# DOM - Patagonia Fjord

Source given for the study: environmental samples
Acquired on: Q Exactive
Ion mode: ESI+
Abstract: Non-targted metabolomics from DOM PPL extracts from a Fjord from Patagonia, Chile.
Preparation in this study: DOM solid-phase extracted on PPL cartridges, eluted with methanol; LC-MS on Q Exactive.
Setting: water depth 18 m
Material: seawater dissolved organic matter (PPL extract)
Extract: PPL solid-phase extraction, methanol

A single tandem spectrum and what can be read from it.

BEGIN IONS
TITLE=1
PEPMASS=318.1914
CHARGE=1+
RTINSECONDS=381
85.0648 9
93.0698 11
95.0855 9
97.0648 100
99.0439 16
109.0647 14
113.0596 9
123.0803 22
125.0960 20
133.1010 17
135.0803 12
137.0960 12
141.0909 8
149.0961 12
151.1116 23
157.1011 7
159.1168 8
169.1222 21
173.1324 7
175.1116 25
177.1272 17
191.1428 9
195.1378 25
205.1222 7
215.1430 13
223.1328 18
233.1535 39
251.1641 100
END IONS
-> Ion formula probably C15H28NO6+. This scan alone may not settle the call.
Peak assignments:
  85.0648 C5H9O+
  93.0698 C7H9+
  95.0855 C7H11+
  97.0648 C6H9O+
  99.0439 C5H7O2+
  109.0647 C7H9O+
  113.0596 C6H9O2+
  125.0960 C8H13O+ (C7H15NO5 lost)
  135.0803 C9H11O+ (C6H17NO5 lost)
  137.0960 C9H13O+ (C6H15NO5 lost)
  141.0909 C8H13O2+ (C7H15NO4 lost)
  149.0961 C10H13O+ (C5H15NO5 lost)
  151.1116 C10H15O+ (C5H13NO5 lost)
  157.1011 C12H13+ (C3H15NO6 lost)
  159.1168 C12H15+ (C3H13NO6 lost)
  169.1222 C10H17O2+ (C5H11NO4 lost)
  173.1324 C13H17+ (C2H11NO6 lost)
  175.1116 C12H15O+ (C3H13NO5 lost)
  177.1272 C12H17O+ (C3H11NO5 lost)
  191.1428 C13H19O+ (C2H9NO5 lost)
  195.1378 C12H19O2+ (C3H9NO4 lost)
  205.1222 C13H17O2+ (C2H11NO4 lost)
  223.1328 C13H19O3+ (C2H9NO3 lost)
